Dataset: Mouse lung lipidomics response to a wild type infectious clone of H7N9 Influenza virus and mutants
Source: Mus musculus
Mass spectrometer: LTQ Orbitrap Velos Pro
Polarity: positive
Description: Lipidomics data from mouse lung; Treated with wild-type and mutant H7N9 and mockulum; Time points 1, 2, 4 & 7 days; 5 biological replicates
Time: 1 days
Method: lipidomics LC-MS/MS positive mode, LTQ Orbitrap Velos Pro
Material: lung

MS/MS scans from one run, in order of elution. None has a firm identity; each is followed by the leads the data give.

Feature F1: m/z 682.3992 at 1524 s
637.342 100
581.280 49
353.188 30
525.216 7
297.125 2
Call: Neutral losses: C2H7N to 637.342. No confident formula. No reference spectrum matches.

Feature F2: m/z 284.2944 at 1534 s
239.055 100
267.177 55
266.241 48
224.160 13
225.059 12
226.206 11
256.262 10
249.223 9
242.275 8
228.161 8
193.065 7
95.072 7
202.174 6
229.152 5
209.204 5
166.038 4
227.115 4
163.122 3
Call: Tentative composition C18H38NO+. Much of the strong signal is not assigned to this ion.

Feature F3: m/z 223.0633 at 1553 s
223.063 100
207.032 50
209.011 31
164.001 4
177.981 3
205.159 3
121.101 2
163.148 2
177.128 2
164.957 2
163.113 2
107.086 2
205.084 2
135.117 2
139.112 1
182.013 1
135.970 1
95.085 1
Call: Likely siloxane background ion. (p = 0.95)

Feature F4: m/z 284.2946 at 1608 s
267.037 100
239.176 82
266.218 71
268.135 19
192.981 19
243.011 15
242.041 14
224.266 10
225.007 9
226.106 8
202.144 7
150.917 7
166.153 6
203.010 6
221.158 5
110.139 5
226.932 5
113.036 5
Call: Tentative composition C18H38NO+. Much of the strong signal is not assigned to this ion.

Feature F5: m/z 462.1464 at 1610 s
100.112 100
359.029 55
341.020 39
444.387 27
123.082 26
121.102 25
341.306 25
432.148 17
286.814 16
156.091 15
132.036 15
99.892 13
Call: Fragments with one fitting formula: 121.102 C9H13+, 100.112 C6H14N+. No confident formula. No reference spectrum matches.

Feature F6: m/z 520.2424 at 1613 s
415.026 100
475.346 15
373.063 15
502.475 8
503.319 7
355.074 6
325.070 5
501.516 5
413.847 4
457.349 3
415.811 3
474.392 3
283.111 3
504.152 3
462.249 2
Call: Likely siloxane background ion. This scan alone may not settle the call. (p = 0.93)

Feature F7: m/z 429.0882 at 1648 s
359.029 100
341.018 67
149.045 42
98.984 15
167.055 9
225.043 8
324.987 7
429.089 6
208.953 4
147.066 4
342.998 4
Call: Likely siloxane background ion. (p = 0.95)

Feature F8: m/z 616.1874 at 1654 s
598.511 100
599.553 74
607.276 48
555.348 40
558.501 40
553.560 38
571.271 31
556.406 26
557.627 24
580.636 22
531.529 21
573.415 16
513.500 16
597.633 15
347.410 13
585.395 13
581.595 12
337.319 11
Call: No confident formula. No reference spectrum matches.
